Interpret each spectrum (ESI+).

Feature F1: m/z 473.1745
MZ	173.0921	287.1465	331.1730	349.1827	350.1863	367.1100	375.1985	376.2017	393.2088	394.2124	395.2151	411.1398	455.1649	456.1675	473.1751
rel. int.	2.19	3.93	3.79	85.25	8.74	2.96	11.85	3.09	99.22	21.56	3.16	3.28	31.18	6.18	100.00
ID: Ion C16H35NaO12P+, likely [M+Na]+ of C16H35O12P; structure open. Estimated probability 0.72. RT = 1.7 min.
Assigned peaks: 349.1827 C14H30NaO8+; 375.1985 C16H32NaO8+ loss of H3PO4; 393.2088 C16H34NaO9+ loss of HPO3; 455.1649 C16H33NaO11P+ loss of H2O; 473.1751 C16H35NaO12P+ precursor
Candidates for C16H35O12P [M+Na]+, with the chance of each: 0.19 O=P(O)(O)OCCOCCOCCOCCOCCOCCOCCOCCO (in silico); 0.81 not listed

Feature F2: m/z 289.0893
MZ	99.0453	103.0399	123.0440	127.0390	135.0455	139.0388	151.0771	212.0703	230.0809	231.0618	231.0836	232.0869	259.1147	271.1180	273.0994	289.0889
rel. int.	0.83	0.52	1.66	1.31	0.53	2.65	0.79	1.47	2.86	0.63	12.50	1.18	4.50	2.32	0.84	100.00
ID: Low-mass fragments fit 139.0388 C7H7O3+, 127.0390 C6H7O3+, 123.0440 C7H7O2+. No confident formula. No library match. RT = 1.2 min

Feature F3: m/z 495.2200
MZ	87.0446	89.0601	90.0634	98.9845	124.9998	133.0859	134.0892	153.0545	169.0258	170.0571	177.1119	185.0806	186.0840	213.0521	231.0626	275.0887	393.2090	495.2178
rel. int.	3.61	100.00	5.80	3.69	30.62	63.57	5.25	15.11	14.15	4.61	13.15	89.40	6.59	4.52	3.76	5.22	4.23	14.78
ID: Ion C18H40O13P+, likely [M+H]+ of C18H39O13P; structure open. Class: Organic phosphoric acids and derivatives. Estimated probability 0.81. RT = 1.7 min.
Assigned peaks: 89.0601 C4H9O2+; 124.9998 C2H6O4P+; 153.0545 C8H9O3+; 169.0258 C4H10O5P+; 185.0806 C9H13O4+; 213.0521 C6H14O6P+; 275.0887 C8H20O8P+; 495.2178 C18H40O13P+ precursor
Candidates for C18H39O13P [M+H]+, with the chance of each: 0.08 tris[2-[2-(2-hydroxyethoxy)ethoxy]ethyl] phosphate, O=P(OCCOCCOCCO)(OCCOCCOCCO)OCCOCCOCCO; 0.04 O=P(O)(O)OCCOCCOCCOCCOCCOCCOCCOCCOCCO (in silico); 0.88 not listed

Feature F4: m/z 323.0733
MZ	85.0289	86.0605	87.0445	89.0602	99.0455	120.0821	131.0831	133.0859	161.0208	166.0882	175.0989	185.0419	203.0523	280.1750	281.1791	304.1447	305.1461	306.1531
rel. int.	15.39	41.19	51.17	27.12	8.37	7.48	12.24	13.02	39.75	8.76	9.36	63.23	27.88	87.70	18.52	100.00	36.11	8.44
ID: Losses from the precursor: C6H10O5 to 161.0208. Low-mass fragments fit 89.0602 C4H9O2+, 87.0445 C4H7O2+, 86.0605 C4H8NO+, 85.0289 C4H5O2+. Commonly read as 89.0602 (polyethylene glycol unit), though other structures fit. No confident formula. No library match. RT = 1.5 min

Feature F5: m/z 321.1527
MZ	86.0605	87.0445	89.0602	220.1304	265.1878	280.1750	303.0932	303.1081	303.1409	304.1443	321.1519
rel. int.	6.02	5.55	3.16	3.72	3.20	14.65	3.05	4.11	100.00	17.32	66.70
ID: Low-mass fragments fit 87.0445 C4H7O2+, 86.0605 C4H8NO+. No confident formula. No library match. RT = 1.3 min

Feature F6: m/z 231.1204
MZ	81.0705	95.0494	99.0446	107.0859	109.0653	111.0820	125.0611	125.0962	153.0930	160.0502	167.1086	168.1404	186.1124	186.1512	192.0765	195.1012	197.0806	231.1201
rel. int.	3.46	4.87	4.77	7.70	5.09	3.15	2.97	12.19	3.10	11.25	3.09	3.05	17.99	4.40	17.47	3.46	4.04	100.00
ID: Low-mass fragments fit 107.0859 C8H11+, 81.0705 C6H9+. No confident formula. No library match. RT = 1.4 min

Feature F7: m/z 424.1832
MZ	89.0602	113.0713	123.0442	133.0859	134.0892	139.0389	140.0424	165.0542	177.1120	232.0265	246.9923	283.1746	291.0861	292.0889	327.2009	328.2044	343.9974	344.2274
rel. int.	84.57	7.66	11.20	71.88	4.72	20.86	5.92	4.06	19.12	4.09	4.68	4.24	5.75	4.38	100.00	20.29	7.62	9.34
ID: Tentatively O=S(=O)(O)OCCOCCOCCOCCOCCOCCOCCO (C14H30O11S, [M+NH4]+). Class: Organic sulfuric acids and derivatives. Estimated probability 0.66. RT = 1.7 min.
Assigned peaks: 89.0602 C4H9O2+; 123.0442 C7H7O2+; 139.0389 C7H7O3+; 165.0542 C9H9O3+; 232.0265 C8H10NO5S+; 283.1746 C12H27O7+; 327.2009 C14H31O8+ loss of H3NO3S
Candidates for C14H30O11S [M+NH4]+, with the chance of each: 0.66 O=S(=O)(O)OCCOCCOCCOCCOCCOCCOCCO; 0.34 not listed

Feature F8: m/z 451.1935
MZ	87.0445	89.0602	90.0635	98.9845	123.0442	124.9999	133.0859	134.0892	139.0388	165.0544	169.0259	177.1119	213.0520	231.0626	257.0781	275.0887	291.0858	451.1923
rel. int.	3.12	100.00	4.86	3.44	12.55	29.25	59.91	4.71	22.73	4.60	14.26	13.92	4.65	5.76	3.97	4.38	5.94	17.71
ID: Ion C16H36O12P+, likely [M+H]+ of C16H35O12P; structure open. Estimated probability 0.74. RT = 1.4 min.
Assigned peaks: 89.0602 C4H9O2+; 123.0442 C7H7O2+; 124.9999 C2H6O4P+; 139.0388 C7H7O3+; 165.0544 C9H9O3+; 169.0259 C4H10O5P+; 213.0520 C6H14O6P+; 231.0626 C6H16O7P+; 275.0887 C8H20O8P+; 451.1923 C16H36O12P+ precursor
Candidates for C16H35O12P [M+H]+, with the chance of each: 0.17 O=P(O)(O)OCCOCCOCCOCCOCCOCCOCCOCCO (in silico); 0.83 not listed

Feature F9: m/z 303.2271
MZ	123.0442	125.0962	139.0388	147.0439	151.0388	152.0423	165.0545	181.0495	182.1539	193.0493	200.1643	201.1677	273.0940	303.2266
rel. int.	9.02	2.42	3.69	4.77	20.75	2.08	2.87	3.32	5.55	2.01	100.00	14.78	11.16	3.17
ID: Formula candidates: C15H31N2O4+ 0.26. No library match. RT = 1.4 min

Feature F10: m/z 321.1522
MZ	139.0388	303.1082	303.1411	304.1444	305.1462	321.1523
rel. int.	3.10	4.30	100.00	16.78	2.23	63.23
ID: Losses from the precursor: H2O to 303.1411. No confident formula. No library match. RT = 1.7 min

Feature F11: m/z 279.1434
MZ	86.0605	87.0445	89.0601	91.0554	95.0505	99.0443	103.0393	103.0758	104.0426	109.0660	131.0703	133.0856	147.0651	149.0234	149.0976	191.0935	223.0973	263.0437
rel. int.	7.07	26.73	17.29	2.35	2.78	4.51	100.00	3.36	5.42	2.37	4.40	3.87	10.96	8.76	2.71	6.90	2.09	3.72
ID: Tentative composition C12H23O7+. Estimated probability 0.50. RT = 1.5 min.
Assigned peaks: 87.0445 C4H7O2+; 89.0601 C4H9O2+; 99.0443 C5H7O2+; 103.0393 C4H7O3+; 131.0703 C6H11O3+; 147.0651 C6H11O4+; 149.0234 C8H5O3+
Candidates for C12H22O7 [M+H]+, with the chance of each: 0.43 1,4,7,10,13,16-hexaoxacyclooctadecan-2-one, O=C1COCCOCCOCCOCCOCCO1; 0.57 not listed

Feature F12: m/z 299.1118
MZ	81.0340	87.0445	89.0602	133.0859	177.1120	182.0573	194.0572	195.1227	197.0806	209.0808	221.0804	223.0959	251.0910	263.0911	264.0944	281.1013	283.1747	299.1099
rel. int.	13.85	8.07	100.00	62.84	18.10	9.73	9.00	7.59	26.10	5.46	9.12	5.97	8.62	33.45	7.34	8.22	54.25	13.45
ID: The ion is C14H19O7+. A better scan would help confirm this. Estimated probability 0.92. RT = 1.8 min.
Assigned peaks: 81.0340 C5H5O+; 87.0445 C4H7O2+; 89.0602 C4H9O2+; 197.0806 C10H13O4+; 209.0808 C11H13O4+ loss of C3H6O3; 221.0804 C12H13O4+ loss of C2H6O3; 223.0959 C12H15O4+ loss of C2H4O3; 251.0910 C13H15O5+ loss of CH4O2; 263.0911 C14H15O5+ loss of 2 H2O; 281.1013 C14H17O6+ loss of H2O; 299.1099 C14H19O7+ precursor

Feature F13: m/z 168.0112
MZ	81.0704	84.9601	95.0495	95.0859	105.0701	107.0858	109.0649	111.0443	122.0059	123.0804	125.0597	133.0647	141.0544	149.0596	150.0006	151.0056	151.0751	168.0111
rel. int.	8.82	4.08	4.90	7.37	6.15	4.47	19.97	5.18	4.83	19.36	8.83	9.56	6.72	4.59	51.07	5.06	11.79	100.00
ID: Tentative composition C7H6NO2S+. RT = 1.2 min

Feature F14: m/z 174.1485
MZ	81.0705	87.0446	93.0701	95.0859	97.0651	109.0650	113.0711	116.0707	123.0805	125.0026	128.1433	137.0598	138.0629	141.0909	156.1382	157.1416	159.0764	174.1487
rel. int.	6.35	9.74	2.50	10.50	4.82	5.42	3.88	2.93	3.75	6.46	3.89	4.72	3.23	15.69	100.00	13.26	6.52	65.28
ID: Ion C9H20NO2+, likely [M+H]+ of C9H19NO2; structure open. Estimated probability 0.88. RT = 1.4 min.
Assigned peaks: 81.0705 C6H9+ loss of C3H11NO2; 87.0446 C4H7O2+ loss of C5H13N; 95.0859 C7H11+ loss of C2H9NO2; 97.0651 C6H9O+ loss of C3H11NO; 156.1382 C9H18NO+ loss of H2O; 174.1487 C9H20NO2+ precursor

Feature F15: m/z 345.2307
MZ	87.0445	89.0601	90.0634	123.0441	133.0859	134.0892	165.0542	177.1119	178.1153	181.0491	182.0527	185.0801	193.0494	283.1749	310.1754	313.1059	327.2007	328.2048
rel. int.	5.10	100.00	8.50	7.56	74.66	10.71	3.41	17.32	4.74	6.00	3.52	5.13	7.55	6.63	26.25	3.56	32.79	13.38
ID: Likely heptaethylene glycol, OCCOCCOCCOCCOCCOCCOCCO (C14H30O8, [M+NH4]+). Class: Organooxygen compounds. What was isolated is the M+1 isotope of that ion. Estimated probability 0.87. RT = 1.6 min

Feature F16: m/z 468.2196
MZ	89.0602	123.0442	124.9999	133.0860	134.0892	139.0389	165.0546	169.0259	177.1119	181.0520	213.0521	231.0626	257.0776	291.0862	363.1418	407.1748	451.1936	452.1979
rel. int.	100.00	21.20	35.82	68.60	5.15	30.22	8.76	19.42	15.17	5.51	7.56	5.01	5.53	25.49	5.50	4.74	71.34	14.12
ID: Ion C16H39NO12P+, likely [M+NH4]+ of C16H35O12P; structure open. This ion alone may not settle the call. Estimated probability 0.75. RT = 1.4 min.
Assigned peaks: 89.0602 C4H9O2+; 123.0442 C7H7O2+; 124.9999 C2H6O4P+; 139.0389 C7H7O3+; 165.0546 C9H9O3+; 169.0259 C4H10O5P+; 213.0521 C6H14O6P+; 231.0626 C6H16O7P+; 257.0776 C8H18O7P+; 363.1418 C12H28O10P+; 451.1936 C16H36O12P+ loss of NH3

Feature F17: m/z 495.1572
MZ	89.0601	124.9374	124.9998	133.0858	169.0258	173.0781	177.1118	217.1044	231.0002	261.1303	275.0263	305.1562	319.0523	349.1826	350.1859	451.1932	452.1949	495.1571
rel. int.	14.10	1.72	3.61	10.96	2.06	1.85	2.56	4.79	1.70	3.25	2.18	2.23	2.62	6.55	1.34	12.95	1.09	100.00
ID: Low-mass fragments fit 89.0601 C4H9O2+. Commonly read as 89.0601 (polyethylene glycol unit), though other structures fit. No confident formula. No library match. RT = 1.4 min

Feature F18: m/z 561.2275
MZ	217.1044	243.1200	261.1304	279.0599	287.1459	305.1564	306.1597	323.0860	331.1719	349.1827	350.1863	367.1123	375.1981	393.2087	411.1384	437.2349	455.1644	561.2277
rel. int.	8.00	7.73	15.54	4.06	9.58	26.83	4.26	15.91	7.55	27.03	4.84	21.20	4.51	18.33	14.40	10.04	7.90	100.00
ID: Tentative composition C20H43NaO14P+. Estimated probability 0.55. RT = 1.9 min.
Assigned peaks: 217.1044 C8H18NaO5+; 243.1200 C10H20NaO5+; 261.1304 C10H22NaO6+; 279.0599 C8H17NaO7P+; 287.1459 C12H24NaO6+; 305.1564 C12H26NaO7+; 323.0860 C10H21NaO8P+; 331.1719 C14H28NaO7+; 349.1827 C14H30NaO8+; 367.1123 C12H25NaO9P+; 375.1981 C16H32NaO8+; 393.2087 C16H34NaO9+; 411.1384 C14H29NaO10P+; 437.2349 C18H38NaO10+; 455.1644 C16H33NaO11P+; 561.2277 C20H43NaO14P+ precursor

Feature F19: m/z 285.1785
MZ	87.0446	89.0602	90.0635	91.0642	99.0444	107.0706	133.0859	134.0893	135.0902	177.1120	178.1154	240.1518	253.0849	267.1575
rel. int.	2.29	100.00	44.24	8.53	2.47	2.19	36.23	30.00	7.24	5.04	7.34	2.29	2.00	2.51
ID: Low-mass fragments fit 89.0602 C4H9O2+. Commonly read as 89.0602 (polyethylene glycol unit), though other structures fit. No confident formula. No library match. RT = 1.6 min

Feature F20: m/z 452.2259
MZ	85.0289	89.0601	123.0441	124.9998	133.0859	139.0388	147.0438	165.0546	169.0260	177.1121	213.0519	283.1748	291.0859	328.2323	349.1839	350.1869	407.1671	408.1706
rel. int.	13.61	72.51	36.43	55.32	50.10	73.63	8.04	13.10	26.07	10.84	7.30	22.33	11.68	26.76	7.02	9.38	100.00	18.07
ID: Low-mass fragments fit 139.0388 C7H7O3+, 123.0441 C7H7O2+, 89.0601 C4H9O2+, 85.0289 C4H5O2+. Commonly read as 89.0601 (polyethylene glycol unit), though other structures fit. No confident formula. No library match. RT = 1.3 min

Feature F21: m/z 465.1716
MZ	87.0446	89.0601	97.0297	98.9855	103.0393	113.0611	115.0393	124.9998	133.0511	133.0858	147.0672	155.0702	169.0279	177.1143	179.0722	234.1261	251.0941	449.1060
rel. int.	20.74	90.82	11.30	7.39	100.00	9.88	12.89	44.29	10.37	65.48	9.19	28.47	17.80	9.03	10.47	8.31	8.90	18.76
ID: Low-mass fragments fit 155.0702 C8H11O3+, 133.0511 C6H5N4+, 115.0393 C5H7O3+, 103.0393 C4H7O3+, 89.0601 C4H9O2+, 87.0446 C4H7O2+. Commonly read as 89.0601 (polyethylene glycol unit), though other structures fit. No confident formula. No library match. RT = 1.5 min

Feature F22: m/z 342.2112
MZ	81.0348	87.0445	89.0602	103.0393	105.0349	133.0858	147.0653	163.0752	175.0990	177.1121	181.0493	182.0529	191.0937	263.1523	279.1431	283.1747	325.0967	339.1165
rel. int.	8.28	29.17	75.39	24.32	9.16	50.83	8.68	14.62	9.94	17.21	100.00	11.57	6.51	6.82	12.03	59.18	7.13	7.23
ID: Ion C14H32NO8+, likely [M+NH4]+ of C14H28O8; structure open. Estimated probability 0.81. RT = 1.6 min.
Assigned peaks: 87.0445 C4H7O2+; 89.0602 C4H9O2+; 103.0393 C4H7O3+; 147.0653 C6H11O4+; 163.0752 C10H11O2+; 181.0493 C9H9O4+; 279.1431 C12H23O7+ loss of C2H9NO; 283.1747 C12H27O7+ loss of C2H5NO

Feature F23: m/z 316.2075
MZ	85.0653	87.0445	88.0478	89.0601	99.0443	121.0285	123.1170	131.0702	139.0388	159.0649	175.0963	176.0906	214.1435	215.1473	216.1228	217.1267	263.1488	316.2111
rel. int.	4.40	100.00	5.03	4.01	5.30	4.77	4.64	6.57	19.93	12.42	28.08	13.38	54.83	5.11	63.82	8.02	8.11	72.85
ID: Low-mass fragments fit 99.0443 C5H7O2+, 87.0445 C4H7O2+. No confident formula. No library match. RT = 1.5 min

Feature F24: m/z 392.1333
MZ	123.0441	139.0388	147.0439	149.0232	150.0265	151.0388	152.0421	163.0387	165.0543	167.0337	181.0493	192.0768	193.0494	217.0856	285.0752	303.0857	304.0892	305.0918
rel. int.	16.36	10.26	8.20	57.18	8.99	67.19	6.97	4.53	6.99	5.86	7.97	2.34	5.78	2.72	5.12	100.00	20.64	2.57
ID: Ion C19H22NO8+, likely [M+NH4]+ of C19H18O8; structure open. Estimated probability 0.89. RT = 1.5 min.
Assigned peaks: 123.0441 C7H7O2+; 139.0388 C7H7O3+; 147.0439 C9H7O2+; 149.0232 C8H5O3+; 151.0388 C8H7O3+; 163.0387 C9H7O3+; 165.0543 C9H9O3+; 167.0337 C8H7O4+; 181.0493 C9H9O4+; 193.0494 C10H9O4+; 285.0752 C16H13O5+; 303.0857 C16H15O6+ loss of C3H7NO2

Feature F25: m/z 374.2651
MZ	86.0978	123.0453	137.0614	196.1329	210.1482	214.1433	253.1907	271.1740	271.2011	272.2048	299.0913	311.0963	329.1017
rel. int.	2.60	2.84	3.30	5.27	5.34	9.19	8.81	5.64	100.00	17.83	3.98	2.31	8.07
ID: Formula candidates: C18H36N3O5+ 0.18. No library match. RT = 1.3 min

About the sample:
Source given for the study: drinking fountain
Acquired on: Q Exactive
Preparation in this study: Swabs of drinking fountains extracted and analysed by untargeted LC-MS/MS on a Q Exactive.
Material: drinking fountain swab
Setting: public drinking fountain
Project: Wide MS Course Human Habitat Group 5
Repository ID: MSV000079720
